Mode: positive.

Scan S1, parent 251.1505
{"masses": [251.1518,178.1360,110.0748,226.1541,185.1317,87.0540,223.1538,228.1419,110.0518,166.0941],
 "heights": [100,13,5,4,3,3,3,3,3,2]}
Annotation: Ion formula probably C12H19N4O2+. This scan alone may not settle the call. Observed at 49 s.

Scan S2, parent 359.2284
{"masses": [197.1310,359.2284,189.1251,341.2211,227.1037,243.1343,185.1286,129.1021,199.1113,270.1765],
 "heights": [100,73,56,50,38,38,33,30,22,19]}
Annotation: Mass differences fit H2O to 341.2211. Candidate ion formulas, none certain: C16H31N4O5+, score 0.44. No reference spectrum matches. Observed at 122 s.

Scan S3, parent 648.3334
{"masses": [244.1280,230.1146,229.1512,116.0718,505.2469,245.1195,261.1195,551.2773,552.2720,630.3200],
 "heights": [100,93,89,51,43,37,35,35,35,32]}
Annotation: Mass differences fit H2O to 630.3200. Low-mass fragments fit 116.0718 C5H10NO2+. No formula scored well. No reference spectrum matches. Observed at 248 s.

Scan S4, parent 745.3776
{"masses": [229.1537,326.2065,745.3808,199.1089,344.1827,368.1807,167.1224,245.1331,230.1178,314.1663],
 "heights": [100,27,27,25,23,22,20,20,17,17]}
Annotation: No formula scored well. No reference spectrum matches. Observed at 249 s.

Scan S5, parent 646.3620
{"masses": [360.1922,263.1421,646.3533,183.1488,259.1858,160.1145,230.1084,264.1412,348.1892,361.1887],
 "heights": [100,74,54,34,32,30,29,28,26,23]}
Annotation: No formula scored well. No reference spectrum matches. Observed at 253 s.

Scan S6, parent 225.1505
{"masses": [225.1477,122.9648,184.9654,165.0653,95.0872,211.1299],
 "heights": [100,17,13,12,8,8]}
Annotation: Ion formula probably C13H21O3+. This scan alone may not settle the call. Observed at 340 s.

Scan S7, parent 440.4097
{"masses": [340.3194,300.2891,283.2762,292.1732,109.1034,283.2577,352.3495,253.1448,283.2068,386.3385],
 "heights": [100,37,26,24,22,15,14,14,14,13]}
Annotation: Candidate ion formulas, none certain: C27H54NO3+, score 0.19. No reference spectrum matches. Observed at 395 s.

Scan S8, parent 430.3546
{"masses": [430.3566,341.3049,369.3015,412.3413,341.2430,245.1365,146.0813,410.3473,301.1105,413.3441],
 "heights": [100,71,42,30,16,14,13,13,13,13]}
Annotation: Mass differences fit H2O to 412.3413. Candidate ion formulas, none certain: C24H48NO5+, score 0.73. Top candidate: [M+H]+ of C24H47NO5. Under C24H48NO5+: peaks explained: 412.3413 C24H46NO4+, 369.3015 C22H41O4+, 341.3049 C21H41O3+, 245.1365 C12H21O5+, 146.0813 C6H12NO3+. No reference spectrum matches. Observed at 405 s.

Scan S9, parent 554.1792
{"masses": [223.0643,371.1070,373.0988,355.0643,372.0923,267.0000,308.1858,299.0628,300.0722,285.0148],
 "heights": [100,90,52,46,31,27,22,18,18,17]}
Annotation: Reads as siloxane background ion. This scan alone may not settle the call. Observed at 463 s.

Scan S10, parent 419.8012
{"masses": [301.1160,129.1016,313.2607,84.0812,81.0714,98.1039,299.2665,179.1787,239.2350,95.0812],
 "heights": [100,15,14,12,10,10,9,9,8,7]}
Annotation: Low-mass fragments fit 84.0812 C5H10N+, 81.0714 C6H9+. No formula scored well. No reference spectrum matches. Observed at 499 s.

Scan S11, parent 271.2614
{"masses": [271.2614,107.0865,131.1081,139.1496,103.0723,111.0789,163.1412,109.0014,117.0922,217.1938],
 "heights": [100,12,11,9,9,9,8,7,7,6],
 "ion": ["precursor","C8H11+","C7H15O2+","C10H19+","","C7H11O+","","","C6H13O2+",""]}
Annotation: [M+H]+ of C17H34O2; a weak lead is Methyl hexadecanoate, CCCCCCCCCCCCCCCC(=O)OC or something close to it. Observed at 514 s.
Candidates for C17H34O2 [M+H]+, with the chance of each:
Methyl hexadecanoate, CCCCCCCCCCCCCCCC(=O)OC 53%
Ethyl pentadecanoate, CCCCCCCCCCCCCCC(=O)OCC 4%
something else 43%

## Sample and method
Source: Staphylococcus epidermidis
Acquired on: maXis
Material: bacterial culture supernatant extract
Setting: healthy human skin isolate
Extract: methanol
Medium: Tryptic Soy Broth
Dataset: Staphylococcus healthy skin isolates
